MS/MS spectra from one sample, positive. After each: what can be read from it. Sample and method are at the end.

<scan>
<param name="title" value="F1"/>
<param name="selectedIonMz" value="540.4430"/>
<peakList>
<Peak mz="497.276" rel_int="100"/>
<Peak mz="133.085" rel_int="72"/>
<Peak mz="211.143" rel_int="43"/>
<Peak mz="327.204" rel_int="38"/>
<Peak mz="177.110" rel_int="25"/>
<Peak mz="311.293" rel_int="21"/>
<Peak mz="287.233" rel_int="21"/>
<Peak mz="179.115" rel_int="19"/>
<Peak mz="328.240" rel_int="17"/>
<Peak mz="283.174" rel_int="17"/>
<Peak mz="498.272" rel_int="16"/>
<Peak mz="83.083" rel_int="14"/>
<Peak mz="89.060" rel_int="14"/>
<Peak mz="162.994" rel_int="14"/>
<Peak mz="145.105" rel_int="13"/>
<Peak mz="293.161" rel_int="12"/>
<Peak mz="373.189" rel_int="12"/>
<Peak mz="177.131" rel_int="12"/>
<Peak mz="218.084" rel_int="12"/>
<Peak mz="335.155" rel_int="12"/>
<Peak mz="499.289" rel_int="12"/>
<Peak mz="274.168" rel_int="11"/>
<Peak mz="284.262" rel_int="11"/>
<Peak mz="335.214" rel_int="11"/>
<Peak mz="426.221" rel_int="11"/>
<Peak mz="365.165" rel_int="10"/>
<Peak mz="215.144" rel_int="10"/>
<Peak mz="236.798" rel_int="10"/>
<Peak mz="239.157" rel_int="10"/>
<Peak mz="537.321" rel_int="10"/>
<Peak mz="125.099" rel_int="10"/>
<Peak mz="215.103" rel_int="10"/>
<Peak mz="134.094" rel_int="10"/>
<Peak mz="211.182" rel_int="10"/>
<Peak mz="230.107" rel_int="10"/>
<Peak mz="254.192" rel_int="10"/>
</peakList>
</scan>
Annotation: Best ion formula, uncertain: C28H62NO8+. A better scan would help confirm this. Some main peaks are unassigned, so the spectrum may be mixed. Eluted at 8.1 min.

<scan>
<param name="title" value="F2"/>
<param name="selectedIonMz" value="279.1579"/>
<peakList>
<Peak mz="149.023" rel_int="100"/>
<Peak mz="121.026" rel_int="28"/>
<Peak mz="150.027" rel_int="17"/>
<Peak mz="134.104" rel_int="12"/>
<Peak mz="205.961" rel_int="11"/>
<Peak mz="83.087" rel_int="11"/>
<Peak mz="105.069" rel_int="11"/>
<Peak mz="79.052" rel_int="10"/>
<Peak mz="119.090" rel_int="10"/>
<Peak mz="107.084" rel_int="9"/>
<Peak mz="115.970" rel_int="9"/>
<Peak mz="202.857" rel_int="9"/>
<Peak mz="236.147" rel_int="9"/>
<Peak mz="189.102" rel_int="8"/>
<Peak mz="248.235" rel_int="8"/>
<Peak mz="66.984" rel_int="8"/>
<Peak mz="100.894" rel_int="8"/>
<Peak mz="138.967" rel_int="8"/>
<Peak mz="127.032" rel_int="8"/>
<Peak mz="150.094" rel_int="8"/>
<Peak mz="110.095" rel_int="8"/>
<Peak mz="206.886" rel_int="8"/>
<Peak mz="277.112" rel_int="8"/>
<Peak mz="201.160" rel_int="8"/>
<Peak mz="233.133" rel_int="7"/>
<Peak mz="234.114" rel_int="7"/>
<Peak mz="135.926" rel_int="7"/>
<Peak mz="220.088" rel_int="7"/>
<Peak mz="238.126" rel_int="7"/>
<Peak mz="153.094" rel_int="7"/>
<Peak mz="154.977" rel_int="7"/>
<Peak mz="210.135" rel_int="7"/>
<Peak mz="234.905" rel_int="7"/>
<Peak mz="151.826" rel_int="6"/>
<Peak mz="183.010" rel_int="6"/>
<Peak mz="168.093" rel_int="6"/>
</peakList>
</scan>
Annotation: Assigned ions: 149.023 C8H5O3+, 105.069 C8H9+, 83.087 C6H11+. Best ion formula, uncertain: C16H23O4+. Likely class: Benzene and substituted derivatives. Eluted at 8.4 min.
Possible structures for C16H22O4 [M+H]+ (probability): Dibutyl phthalate, CCCCOC(=O)c1ccccc1C(=O)OCCCC (0.25); Octyl hydrogen phthalate, CCCCCCCCOC(=O)c1ccccc1C(=O)O (0.06); other (0.69)

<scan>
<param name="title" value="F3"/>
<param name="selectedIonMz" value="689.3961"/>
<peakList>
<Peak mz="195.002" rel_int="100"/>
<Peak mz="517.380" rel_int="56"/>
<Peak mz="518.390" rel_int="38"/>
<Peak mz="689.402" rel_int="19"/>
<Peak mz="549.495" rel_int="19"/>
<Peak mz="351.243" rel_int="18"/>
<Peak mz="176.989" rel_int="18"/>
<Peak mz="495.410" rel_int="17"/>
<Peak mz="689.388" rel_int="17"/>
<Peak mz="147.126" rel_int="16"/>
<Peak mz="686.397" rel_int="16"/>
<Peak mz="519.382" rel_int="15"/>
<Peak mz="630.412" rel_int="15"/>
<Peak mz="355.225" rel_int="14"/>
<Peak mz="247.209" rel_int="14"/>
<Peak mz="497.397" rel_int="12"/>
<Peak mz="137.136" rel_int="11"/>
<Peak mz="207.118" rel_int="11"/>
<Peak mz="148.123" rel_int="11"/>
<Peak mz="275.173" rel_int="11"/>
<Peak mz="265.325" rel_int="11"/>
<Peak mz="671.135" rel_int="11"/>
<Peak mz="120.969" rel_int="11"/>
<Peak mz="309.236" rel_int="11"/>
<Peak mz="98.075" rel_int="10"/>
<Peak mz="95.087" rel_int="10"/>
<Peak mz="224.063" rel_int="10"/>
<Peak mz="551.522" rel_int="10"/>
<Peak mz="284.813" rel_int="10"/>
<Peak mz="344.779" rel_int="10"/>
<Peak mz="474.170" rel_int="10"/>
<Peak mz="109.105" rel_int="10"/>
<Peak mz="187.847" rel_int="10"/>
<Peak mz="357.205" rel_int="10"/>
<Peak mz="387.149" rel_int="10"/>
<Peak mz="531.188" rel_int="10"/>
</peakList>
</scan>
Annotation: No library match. Formula: undetermined. Fragments with one fitting formula: 147.126 C5H15N4O+, 95.087 C7H11+. Eluted at 8.5 min.

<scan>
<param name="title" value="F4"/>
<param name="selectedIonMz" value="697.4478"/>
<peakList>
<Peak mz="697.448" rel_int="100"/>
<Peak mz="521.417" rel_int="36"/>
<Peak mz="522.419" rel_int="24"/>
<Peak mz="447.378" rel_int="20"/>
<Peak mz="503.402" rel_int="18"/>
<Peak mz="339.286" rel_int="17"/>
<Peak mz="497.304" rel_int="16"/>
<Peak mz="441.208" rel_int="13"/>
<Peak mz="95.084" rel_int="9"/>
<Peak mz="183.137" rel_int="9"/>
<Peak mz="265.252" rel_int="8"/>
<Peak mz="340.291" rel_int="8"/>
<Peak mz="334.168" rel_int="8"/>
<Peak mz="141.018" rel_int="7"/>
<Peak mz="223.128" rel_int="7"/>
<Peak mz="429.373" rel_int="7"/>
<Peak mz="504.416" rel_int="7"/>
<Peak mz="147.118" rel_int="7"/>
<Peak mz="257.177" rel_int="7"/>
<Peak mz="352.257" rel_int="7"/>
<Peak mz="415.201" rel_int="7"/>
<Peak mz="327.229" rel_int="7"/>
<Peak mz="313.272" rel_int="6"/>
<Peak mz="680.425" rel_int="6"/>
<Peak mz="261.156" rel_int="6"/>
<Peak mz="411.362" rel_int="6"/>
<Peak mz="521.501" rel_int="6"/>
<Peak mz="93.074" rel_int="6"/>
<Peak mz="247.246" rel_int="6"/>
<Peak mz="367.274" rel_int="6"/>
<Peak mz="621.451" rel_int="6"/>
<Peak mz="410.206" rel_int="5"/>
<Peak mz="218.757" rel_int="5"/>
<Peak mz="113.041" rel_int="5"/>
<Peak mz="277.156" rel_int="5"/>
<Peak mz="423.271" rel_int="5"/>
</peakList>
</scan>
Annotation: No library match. Formula candidates: C33H65N2O13+ 0.13. Precursor loses NH3 to 680.425, C6H8O6 to 521.417. Eluted at 8.6 min.

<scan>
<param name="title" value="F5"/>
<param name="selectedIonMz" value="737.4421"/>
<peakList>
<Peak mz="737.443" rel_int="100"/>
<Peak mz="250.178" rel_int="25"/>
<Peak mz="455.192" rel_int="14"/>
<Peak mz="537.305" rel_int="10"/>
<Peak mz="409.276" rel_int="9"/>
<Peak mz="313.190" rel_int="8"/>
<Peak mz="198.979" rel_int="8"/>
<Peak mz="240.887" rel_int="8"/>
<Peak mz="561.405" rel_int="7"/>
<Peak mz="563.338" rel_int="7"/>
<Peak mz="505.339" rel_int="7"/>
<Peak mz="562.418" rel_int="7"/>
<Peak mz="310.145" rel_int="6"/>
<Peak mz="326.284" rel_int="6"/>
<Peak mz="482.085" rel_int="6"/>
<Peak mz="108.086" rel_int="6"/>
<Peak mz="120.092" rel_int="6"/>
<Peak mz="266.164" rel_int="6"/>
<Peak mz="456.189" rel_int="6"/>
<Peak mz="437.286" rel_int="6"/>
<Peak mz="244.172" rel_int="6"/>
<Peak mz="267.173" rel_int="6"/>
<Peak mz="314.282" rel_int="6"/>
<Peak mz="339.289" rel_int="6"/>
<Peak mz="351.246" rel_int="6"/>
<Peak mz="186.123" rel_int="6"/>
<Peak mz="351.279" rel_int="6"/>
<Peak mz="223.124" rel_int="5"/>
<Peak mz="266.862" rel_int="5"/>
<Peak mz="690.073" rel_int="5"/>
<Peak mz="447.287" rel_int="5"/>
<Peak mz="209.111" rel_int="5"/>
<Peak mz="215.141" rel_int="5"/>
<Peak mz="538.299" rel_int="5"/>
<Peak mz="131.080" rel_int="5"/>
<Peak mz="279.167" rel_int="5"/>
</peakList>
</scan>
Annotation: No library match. Formula candidates: C40H66O10P+ 0.09. Precursor loses C6H8O6 to 561.405. Fragments with one fitting formula: 131.080 C5H11N2O2+. Eluted at 8.7 min.

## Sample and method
Source given for the study: environmental samples
Acquired on: maXis
Preparation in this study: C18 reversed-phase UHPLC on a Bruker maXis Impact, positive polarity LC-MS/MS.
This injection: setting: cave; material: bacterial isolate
Data set: Cave Bacteria Metabolic Profiling
